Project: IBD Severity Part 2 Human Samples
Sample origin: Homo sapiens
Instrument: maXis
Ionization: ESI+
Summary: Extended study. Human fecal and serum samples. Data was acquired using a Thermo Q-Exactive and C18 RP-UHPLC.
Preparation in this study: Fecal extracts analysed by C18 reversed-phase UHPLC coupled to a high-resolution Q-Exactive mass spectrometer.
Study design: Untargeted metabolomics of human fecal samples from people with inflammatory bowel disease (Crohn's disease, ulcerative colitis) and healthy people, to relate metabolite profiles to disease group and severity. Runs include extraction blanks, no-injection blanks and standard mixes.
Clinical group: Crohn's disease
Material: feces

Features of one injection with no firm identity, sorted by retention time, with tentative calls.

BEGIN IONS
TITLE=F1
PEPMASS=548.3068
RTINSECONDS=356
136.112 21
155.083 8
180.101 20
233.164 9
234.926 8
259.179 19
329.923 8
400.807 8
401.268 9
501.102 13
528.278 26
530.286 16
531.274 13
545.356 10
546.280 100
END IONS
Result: Best ion formula, uncertain: C33H42NO6+. This scan alone may not settle the call.

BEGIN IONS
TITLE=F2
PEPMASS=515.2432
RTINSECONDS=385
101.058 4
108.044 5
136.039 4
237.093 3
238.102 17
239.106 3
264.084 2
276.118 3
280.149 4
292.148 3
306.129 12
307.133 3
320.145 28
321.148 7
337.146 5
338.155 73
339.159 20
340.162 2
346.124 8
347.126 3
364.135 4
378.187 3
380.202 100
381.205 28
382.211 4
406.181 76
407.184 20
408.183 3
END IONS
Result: Likely formula C31H31FN2O4 ([M+H]+, ion C31H32FN2O4+). (p = 0.85).
Annotated peaks: 346.124 = C22H17FNO2+; 238.102 = C16H13FN+
Structure candidates for C31H31FN2O4 [M+H]+, most likely first: CC(C)c1c(C(=O)Nc2ccc(O)cc2)c(-c2ccccc2)c(-c2ccc(F)cc2)n1CCCCC(=O)O (in silico) (16%); other (84%)

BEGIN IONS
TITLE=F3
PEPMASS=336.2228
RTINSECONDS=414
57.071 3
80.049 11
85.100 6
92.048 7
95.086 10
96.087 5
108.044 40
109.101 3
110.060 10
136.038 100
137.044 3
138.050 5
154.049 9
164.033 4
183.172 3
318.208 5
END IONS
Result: [M+H]+ of C19H29NO4; a weak lead is 5-(dodecanoylamino)-2-hydroxybenzoic acid, CCCCCCCCCCCC(=O)Nc1ccc(O)c(C(=O)O)c1 or something close to it. Class: Benzene and substituted derivatives. (p = 0.63).
Annotated peaks: 318.208 = C19H28NO3+ loss of H2O; 154.049 = C7H8NO3+; 136.038 = C7H6NO2+; 110.060 = C6H8NO+; 108.044 = C6H6NO+; 95.086 = C7H11+; 92.048 = C6H6N+; 85.100 = C6H13+; 80.049 = C5H6N+
Structure candidates for C19H29NO4 [M+H]+, most likely first: 5-(dodecanoylamino)-2-hydroxybenzoic acid, CCCCCCCCCCCC(=O)Nc1ccc(O)c(C(=O)O)c1 (63%); other (37%)

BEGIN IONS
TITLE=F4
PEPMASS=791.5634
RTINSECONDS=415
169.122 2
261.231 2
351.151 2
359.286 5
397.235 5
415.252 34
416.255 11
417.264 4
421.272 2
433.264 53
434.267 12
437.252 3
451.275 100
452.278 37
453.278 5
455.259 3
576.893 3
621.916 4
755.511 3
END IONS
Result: The ion is C48H80KO6+. Another ion of the same compound would help confirm this.

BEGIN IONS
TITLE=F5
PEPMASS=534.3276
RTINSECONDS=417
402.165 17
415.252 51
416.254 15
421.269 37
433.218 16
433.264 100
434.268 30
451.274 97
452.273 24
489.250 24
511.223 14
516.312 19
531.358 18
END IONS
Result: Likely formula C31H45NO5 ([M+Na]+, ion C31H45NNaO5+). Another ion of the same compound would help confirm this. (p = 0.83).
Annotated peaks: 516.312 = C31H43NNaO4+ loss of H2O

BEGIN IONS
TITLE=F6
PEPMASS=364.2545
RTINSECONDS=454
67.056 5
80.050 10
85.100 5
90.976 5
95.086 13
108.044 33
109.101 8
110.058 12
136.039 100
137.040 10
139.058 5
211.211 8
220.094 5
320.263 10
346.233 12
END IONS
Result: [M+H]+ of C21H33NO4; probably 2-hydroxy-5-(tetradecanoylamino)benzoic acid, CCCCCCCCCCCCCC(=O)Nc1ccc(O)c(C(=O)O)c1 or a near isomer. Class: Benzene and substituted derivatives. (p = 0.77).
Annotated peaks: 346.233 = C21H32NO3+ loss of H2O; 220.094 = C12H14NO3+; 136.039 = C7H6NO2+; 110.058 = C6H8NO+; 109.101 = C8H13+; 108.044 = C6H6NO+; 95.086 = C7H11+; 85.100 = C6H13+; 80.050 = C5H6N+; 67.056 = C5H7+
Structure candidates for C21H33NO4 [M+H]+, most likely first: 2-hydroxy-5-(tetradecanoylamino)benzoic acid, CCCCCCCCCCCCCC(=O)Nc1ccc(O)c(C(=O)O)c1 (77%); other (23%)

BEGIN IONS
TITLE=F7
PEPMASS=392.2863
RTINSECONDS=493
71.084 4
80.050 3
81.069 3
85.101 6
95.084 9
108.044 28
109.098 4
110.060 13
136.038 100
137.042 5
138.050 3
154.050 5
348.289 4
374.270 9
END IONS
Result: [M+H]+ of C23H37NO4; probably 5-(hexadecanoylamino)-2-hydroxybenzoic acid, CCCCCCCCCCCCCCCC(=O)Nc1ccc(O)c(C(=O)O)c1 or a near isomer. Class: Benzene and substituted derivatives. (p = 0.74).
Annotated peaks: 374.270 = C23H36NO3+ loss of H2O; 154.050 = C7H8NO3+; 136.038 = C7H6NO2+; 110.060 = C6H8NO+; 108.044 = C6H6NO+; 95.084 = C7H11+; 85.101 = C6H13+
Structure candidates for C23H37NO4 [M+H]+, most likely first: 5-(hexadecanoylamino)-2-hydroxybenzoic acid, CCCCCCCCCCCCCCCC(=O)Nc1ccc(O)c(C(=O)O)c1 (74%); other (26%)

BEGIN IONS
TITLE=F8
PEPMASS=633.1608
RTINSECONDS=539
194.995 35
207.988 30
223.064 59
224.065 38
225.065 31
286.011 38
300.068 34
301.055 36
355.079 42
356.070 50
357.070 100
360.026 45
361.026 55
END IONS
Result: Likely siloxane background ion. This scan alone may not settle the call. (p = 0.93)

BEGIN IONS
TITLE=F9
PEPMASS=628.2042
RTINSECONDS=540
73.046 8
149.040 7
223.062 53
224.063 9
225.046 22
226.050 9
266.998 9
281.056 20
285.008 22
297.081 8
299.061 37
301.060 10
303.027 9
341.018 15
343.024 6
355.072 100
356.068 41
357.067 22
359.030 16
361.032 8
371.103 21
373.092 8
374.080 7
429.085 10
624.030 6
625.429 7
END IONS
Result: Likely siloxane background ion. (p = 0.95)

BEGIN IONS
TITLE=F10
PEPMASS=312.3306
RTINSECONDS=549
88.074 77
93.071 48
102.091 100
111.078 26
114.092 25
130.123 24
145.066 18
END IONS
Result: Best ion formula, uncertain: C20H42NO+. This scan alone may not settle the call. (p = 0.65).
Annotated peaks: 130.123 = C7H16NO+; 114.092 = C6H12NO+; 111.078 = C7H11O+; 102.091 = C5H12NO+; 93.071 = C7H9+; 88.074 = C4H10NO+
Structure candidates for C20H41NO [M+H]+, most likely first: Icosanamide, CCCCCCCCCCCCCCCCCCCC(N)=O (15%); amylamine-C15:0, CCCCCCCCCCCCCCC(=O)NCCCCC (3%); other (82%)

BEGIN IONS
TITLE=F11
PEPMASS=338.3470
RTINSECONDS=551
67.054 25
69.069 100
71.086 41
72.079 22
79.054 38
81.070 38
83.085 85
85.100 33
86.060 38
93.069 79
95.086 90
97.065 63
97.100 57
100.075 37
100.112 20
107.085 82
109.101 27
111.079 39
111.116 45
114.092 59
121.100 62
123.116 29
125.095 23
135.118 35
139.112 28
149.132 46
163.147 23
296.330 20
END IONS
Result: Likely formula C22H43NO ([M+H]+, ion C22H44NO+). This scan alone may not settle the call. (p = 0.84).
Annotated peaks: 296.330 = C20H42N+ loss of C2H2O; 163.147 = C12H19+; 149.132 = C11H17+; 139.112 = C9H15O+; 135.118 = C10H15+; 125.095 = C8H13O+; 123.116 = C9H15+; 121.100 = C9H13+; 114.092 = C6H12NO+; 111.116 = C8H15+; 111.079 = C7H11O+; 109.101 = C8H13+; 107.085 = C8H11+; 100.112 = C6H14N+; 100.075 = C5H10NO+; 97.100 = C7H13+; 97.065 = C6H9O+; 95.086 = C7H11+; 93.069 = C7H9+; 86.060 = C4H8NO+; 85.100 = C6H13+; 83.085 = C6H11+; 81.070 = C6H9+; 79.054 = C6H7+; 72.079 = C4H10N+; 71.086 = C5H11+; 69.069 = C5H9+; 67.054 = C5H7+

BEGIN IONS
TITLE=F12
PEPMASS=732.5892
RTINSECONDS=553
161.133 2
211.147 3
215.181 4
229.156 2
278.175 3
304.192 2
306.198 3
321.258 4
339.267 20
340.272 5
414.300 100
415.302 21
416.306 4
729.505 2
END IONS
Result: Likely formula C44H77NO7 ([M+H]+, ion C44H78NO7+). (p = 0.86).
Annotated peaks: 414.300 = C26H40NO3+; 339.267 = C24H35O+; 321.258 = C24H33+
Structure candidates for C44H77NO7 [M+H]+, most likely first: CCCCCCC(O)CCCCCCCCCCC(=O)OC1CCC2(C)C(CCC3C2CC(O)C2(C)C(C(C)CCC(=O)NCC(=O)O)CCC32)C1 (in silico) (16%); other (84%)

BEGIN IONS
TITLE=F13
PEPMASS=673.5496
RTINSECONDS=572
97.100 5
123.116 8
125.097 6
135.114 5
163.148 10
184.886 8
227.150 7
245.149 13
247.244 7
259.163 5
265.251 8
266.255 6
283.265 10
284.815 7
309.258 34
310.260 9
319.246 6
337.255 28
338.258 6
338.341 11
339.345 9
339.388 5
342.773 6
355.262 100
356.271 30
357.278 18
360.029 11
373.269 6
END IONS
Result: Likely formula C42H72O6 ([M+H]+, ion C42H73O6+). This scan alone may not settle the call. (p = 0.78).
Annotated peaks: 373.269 = C24H37O3+; 357.278 = C24H37O2+; 355.262 = C24H35O2+; 337.255 = C17H37O6+; 319.246 = C17H35O5+; 309.258 = C23H33+; 283.265 = C18H35O2+; 265.251 = C18H33O+; 163.148 = C12H19+; 125.097 = C8H13O+; 123.116 = C9H15+; 97.100 = C7H13+

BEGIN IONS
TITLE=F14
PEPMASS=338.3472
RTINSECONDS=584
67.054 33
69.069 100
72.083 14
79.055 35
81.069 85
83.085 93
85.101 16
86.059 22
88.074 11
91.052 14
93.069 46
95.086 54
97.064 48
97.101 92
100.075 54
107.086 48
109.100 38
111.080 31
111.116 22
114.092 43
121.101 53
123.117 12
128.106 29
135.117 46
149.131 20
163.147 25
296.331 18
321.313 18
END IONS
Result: Best ion formula, uncertain: C22H44NO+. This scan alone may not settle the call. (p = 0.76).
Annotated peaks: 321.313 = C22H41O+ loss of NH3; 296.331 = C20H42N+ loss of C2H2O; 163.147 = C12H19+; 149.131 = C11H17+; 135.117 = C10H15+; 128.106 = C7H14NO+; 123.117 = C9H15+; 121.101 = C9H13+; 114.092 = C6H12NO+; 111.116 = C8H15+; 111.080 = C7H11O+; 109.100 = C8H13+; 107.086 = C8H11+; 100.075 = C5H10NO+; 97.101 = C7H13+; 97.064 = C6H9O+; 95.086 = C7H11+; 93.069 = C7H9+; 91.052 = C7H7+; 88.074 = C4H10NO+; 86.059 = C4H8NO+; 85.101 = C6H13+; 83.085 = C6H11+; 81.069 = C6H9+; 79.055 = C6H7+; 69.069 = C5H9+; 67.054 = C5H7+

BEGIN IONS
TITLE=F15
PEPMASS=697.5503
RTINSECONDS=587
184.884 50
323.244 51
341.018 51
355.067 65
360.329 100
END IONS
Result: Likely inorganic or metal-containing ion. This scan alone may not settle the call. (p = 0.74)

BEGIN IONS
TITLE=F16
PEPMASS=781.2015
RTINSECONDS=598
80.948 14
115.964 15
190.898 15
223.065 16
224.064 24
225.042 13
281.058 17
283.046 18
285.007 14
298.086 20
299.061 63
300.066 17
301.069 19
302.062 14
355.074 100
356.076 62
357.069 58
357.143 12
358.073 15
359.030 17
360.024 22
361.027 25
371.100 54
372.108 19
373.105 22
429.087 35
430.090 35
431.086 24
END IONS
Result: Likely siloxane background ion. This scan alone may not settle the call. (p = 0.93)

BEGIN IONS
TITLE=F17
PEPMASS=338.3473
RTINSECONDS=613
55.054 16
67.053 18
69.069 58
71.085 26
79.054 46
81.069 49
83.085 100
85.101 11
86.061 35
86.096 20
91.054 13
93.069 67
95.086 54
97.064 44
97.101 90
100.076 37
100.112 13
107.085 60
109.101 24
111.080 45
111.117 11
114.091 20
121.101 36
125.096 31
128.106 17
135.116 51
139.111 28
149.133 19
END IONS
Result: Best ion formula, uncertain: C22H44NO+. This scan alone may not settle the call. (p = 0.68).
Annotated peaks: 149.133 = C11H17+; 139.111 = C9H15O+; 135.116 = C10H15+; 128.106 = C7H14NO+; 125.096 = C8H13O+; 121.101 = C9H13+; 114.091 = C6H12NO+; 111.117 = C8H15+; 111.080 = C7H11O+; 109.101 = C8H13+; 107.085 = C8H11+; 100.112 = C6H14N+; 100.076 = C5H10NO+; 97.101 = C7H13+; 97.064 = C6H9O+; 95.086 = C7H11+; 93.069 = C7H9+; 91.054 = C7H7+; 86.096 = C5H12N+; 86.061 = C4H8NO+; 85.101 = C6H13+; 83.085 = C6H11+; 81.069 = C6H9+; 79.054 = C6H7+; 71.085 = C5H11+; 69.069 = C5H9+; 67.053 = C5H7+; 55.054 = C4H7+

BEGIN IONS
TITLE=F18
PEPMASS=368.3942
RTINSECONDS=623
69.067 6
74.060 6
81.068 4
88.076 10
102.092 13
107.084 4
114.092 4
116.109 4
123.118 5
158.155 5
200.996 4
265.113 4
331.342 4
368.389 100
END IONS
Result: Likely formula C24H49NO ([M+H]+, ion C24H50NO+). This scan alone may not settle the call. (p = 0.88).
Annotated peaks: 368.389 = precursor; 123.118 = C9H15+; 114.092 = C6H12NO+; 107.084 = C8H11+; 102.092 = C5H12NO+; 88.076 = C4H10NO+; 81.068 = C6H9+; 74.060 = C3H8NO+
Structure candidates for C24H49NO [M+H]+, most likely first: tetracosanamide, CCCCCCCCCCCCCCCCCCCCCCCC(N)=O (33%); 4-icosylmorpholine, CCCCCCCCCCCCCCCCCCCCN1CCOCC1 (3%); other (64%)

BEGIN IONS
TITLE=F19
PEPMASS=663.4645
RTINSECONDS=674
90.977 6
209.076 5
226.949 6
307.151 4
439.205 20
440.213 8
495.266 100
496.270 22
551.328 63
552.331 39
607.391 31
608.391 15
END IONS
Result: [M+H]+ of C42H63O4P, probably Tris(2,4-di-tert-butylphenyl)phosphate, CC(C)(C)c1ccc(OP(=O)(Oc2ccc(C(C)(C)C)cc2C(C)(C)C)Oc2ccc(C(C)(C)C)cc2C(C)(C)C)c(C(C)(C)C)c1. Class: Organic phosphoric acids and derivatives. (p = 0.83).
Annotated peaks: 607.391 = C38H56O4P+ loss of C4H8; 551.328 = C34H48O4P+; 495.266 = C30H40O4P+; 439.205 = C26H32O4P+
Structure candidates for C42H63O4P [M+H]+, most likely first: Tris(2,4-di-tert-butylphenyl)phosphate, CC(C)(C)c1ccc(OP(=O)(Oc2ccc(C(C)(C)C)cc2C(C)(C)C)Oc2ccc(C(C)(C)C)cc2C(C)(C)C)c(C(C)(C)C)c1 (83%); other (17%)
